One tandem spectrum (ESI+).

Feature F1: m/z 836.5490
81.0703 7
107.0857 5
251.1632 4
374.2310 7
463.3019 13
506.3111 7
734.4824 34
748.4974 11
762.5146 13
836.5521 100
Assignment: By mass alone: 107.0857 C8H11+, 81.0703 C6H9+. Eluted at 13.7 min.

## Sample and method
Organism listed for the study: Solanum lycopersicum
Mass spectrometer: Q Exactive
Study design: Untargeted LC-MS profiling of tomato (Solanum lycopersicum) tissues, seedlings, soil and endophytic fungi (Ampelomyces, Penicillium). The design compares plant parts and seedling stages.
Sample: material: soil; method: Scherzo column, positive ESI, Q Exactive; extract: methanol-water (1:1)
Project: Tomato Endophyte Positive Mode
